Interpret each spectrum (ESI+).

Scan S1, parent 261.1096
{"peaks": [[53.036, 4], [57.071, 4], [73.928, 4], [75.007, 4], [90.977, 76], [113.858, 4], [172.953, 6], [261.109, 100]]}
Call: Likely inorganic or metal-containing ion. RT = 3.6 min

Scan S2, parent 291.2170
{"peaks": [[57.034, 100, "C3H5O+"], [59.050, 28, "C3H7O+"], [61.955, 4], [73.946, 4], [84.960, 4], [99.080, 7, "C6H11O+ loss of C9H20O4"], [142.899, 4], [157.123, 11, "C9H17O2+ loss of C6H14O3"], [181.070, 5], [232.929, 6], [235.236, 4], [250.938, 9]]}
Call: Ion C15H31O5+, likely [M+H]+ of C15H30O5; structure open. Class: Organooxygen compounds. RT = 3.7 min.
Chance of each structure: C=CCOCC(C)OCC(C)OCC(C)OCC(C)O as [M+H]+ 34%; 2-[2-[2-(2-prop-2-enoxypropoxy)propoxy]propoxy]propan-1-ol, C=CCOC(C)COC(C)COC(C)COC(C)CO as [M+H]+ 12%; PPG (5), CC(O)COC(C)COC(C)COC(C)COC(C)CO as [M+H-H2O]+ 7%; none of these 47%

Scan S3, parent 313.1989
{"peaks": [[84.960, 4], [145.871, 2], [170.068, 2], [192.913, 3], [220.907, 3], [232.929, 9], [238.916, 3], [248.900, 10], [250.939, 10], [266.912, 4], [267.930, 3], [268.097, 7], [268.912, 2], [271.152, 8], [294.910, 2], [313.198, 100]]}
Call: Tentative composition C15H30NaO5+. This ion alone may not settle the call. RT = 3.7 min

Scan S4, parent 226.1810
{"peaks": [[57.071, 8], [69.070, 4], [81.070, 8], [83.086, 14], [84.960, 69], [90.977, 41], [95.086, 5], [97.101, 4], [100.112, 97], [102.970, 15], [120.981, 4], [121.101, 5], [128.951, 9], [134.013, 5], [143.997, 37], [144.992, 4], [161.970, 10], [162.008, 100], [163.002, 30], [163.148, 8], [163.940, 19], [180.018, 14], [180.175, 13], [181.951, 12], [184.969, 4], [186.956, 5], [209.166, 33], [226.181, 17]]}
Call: The ion is C13H24NO2+. This scan alone may not settle the call. Some main peaks are unassigned, so the spectrum may be mixed. RT = 3.7 min

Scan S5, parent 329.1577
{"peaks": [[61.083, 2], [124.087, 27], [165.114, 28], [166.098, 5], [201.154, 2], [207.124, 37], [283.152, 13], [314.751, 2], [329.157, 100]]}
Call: Mass differences fit CH2O2 to 283.152. RT = 3.7 min

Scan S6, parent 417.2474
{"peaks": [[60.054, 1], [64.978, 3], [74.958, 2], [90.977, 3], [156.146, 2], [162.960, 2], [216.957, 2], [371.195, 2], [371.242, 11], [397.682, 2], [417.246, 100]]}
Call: Tentative composition C19H38NaO8+. This ion alone may not settle the call. RT = 3.8 min

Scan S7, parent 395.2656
{"peaks": [[59.050, 74, "C3H7O+"], [87.044, 100, "C4H7O2+"], [117.091, 18, "C6H13O2+"], [375.014, 4]]}
Call: Tentative composition C19H39O8+. RT = 3.9 min

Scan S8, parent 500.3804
{"peaks": [[57.034, 5, "C3H5O+"], [59.050, 100, "C3H7O+"], [60.053, 2], [115.075, 3], [117.091, 30, "C6H13O2+"], [175.133, 15, "C9H19O3+"], [380.974, 2], [447.348, 4]]}
Call: [M+NH4]+ of C24H50O9, probably PPG (8), CC(O)COC(C)COC(C)COC(C)COC(C)COC(C)COC(C)COC(C)CO. Class: Organooxygen compounds. RT = 3.9 min.
Chance of each structure for C24H50O9 [M+NH4]+: PPG (8), CC(O)COC(C)COC(C)COC(C)COC(C)COC(C)COC(C)COC(C)CO 72%; CC(O)COC(C)COC(C)COC(C)COCC(C)OCC(C)OCC(C)OCC(C)O 6%; none of these 22%

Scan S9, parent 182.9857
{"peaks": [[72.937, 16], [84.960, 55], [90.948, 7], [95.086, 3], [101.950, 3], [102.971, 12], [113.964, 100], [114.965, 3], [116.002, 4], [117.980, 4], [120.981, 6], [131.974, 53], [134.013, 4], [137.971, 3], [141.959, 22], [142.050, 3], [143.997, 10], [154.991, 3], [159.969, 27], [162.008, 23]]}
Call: Likely inorganic or metal-containing ion. RT = 3.9 min

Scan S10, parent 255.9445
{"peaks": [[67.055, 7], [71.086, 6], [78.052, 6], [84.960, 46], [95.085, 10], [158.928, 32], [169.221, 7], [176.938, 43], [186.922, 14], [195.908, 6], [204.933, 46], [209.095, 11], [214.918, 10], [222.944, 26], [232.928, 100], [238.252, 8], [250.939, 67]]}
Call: Likely inorganic or metal-containing ion. RT = 4.0 min

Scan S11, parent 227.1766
{"peaks": [[55.055, 9, "C4H7+ loss of C8H16N2O2"], [67.055, 12, "C5H7+ loss of C7H16N2O2"], [81.070, 22, "C6H9+ loss of C6H14N2O2"], [83.086, 27, "C6H11+ loss of C6H12N2O2"], [84.960, 20], [90.977, 37], [93.070, 5, "C7H9+ loss of C5H14N2O2"], [95.086, 45, "C7H11+ loss of C5H12N2O2"], [97.101, 12, "C7H13+ loss of C5H10N2O2"], [100.112, 100, "C6H14N+ loss of C6H9NO2"], [101.115, 5], [109.101, 29, "C8H13+ loss of C4H10N2O2"], [119.086, 5, "C9H11+ loss of C3H12N2O2"], [121.101, 4, "C9H13+ loss of C3H10N2O2"], [128.951, 9], [133.101, 15, "C10H13+ loss of C2H10N2O2"], [144.992, 13], [151.112, 5, "C10H15O+ loss of C2H8N2O"], [163.002, 33], [163.940, 25], [175.148, 31], [181.951, 17], [186.956, 4], [193.159, 17], [209.165, 27, "C12H21N2O+ loss of H2O"], [210.168, 5], [212.066, 5], [227.176, 38, "precursor"]]}
Call: Tentative composition C12H23N2O2+. RT = 4.0 min

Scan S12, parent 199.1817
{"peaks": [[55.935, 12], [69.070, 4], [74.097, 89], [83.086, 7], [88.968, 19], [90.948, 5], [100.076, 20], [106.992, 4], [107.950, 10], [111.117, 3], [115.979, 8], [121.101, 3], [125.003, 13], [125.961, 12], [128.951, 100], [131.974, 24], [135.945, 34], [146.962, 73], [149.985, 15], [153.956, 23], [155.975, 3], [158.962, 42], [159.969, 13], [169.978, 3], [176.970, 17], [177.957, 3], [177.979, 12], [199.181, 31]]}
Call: Ion C11H23N2O+, likely [M+H]+ of C11H22N2O; structure open. Some main peaks are unassigned, so the spectrum may be mixed. RT = 4.1 min

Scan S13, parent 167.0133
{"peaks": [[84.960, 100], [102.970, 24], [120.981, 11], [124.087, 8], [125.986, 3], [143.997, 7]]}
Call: Likely inorganic or metal-containing ion. RT = 4.2 min

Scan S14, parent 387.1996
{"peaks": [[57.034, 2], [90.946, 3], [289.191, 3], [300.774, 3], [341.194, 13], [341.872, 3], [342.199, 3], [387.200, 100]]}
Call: Mass differences fit CH2O2 to 341.194. RT = 4.2 min

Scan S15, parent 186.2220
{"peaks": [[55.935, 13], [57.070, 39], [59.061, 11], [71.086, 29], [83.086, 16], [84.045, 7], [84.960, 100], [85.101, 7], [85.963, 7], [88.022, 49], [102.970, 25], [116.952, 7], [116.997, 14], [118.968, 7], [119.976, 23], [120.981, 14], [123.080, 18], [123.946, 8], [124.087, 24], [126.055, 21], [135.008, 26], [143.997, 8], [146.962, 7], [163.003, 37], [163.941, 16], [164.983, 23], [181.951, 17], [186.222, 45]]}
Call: Tentative composition C12H28N+. Some main peaks are unassigned, so the spectrum may be mixed. RT = 4.3 min

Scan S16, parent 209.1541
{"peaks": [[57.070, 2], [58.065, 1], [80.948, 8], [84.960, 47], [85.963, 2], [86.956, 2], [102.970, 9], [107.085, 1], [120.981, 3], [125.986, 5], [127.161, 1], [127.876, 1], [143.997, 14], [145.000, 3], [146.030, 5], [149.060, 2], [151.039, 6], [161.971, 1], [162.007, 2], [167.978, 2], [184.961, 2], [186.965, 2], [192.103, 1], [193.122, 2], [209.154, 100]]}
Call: Tentative composition C13H21O2+. This spectrum alone may not be enough to confirm it. RT = 4.4 min

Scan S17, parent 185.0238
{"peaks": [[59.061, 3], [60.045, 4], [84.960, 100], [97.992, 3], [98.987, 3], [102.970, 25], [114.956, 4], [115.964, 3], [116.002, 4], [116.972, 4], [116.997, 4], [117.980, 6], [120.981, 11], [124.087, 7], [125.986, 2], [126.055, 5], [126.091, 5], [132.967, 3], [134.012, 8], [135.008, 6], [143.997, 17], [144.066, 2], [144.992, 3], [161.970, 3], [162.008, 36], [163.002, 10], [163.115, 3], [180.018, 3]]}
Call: Reads as calcium adduct ion (CaC5H9N2O3+). RT = 4.5 min

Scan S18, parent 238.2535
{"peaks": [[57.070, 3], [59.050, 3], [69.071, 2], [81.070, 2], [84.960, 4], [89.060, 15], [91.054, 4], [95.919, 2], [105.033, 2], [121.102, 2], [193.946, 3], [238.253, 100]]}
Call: Not annotated. RT = 4.5 min

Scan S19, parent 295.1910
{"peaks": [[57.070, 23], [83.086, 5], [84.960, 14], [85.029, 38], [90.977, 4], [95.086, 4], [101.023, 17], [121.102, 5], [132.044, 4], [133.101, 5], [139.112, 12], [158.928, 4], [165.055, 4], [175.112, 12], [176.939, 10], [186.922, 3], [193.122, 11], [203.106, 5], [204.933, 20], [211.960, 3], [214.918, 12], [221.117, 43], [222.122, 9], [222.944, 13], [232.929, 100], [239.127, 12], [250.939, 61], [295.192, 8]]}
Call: Tentative composition C17H27O4+. This spectrum alone may not be enough to confirm it. Some main peaks are unassigned, so the spectrum may be mixed. RT = 4.7 min

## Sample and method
MS platform: Q Exactive
Run type: blank
Method: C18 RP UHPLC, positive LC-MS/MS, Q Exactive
Project: Kulomo-related molecule 94NPD1
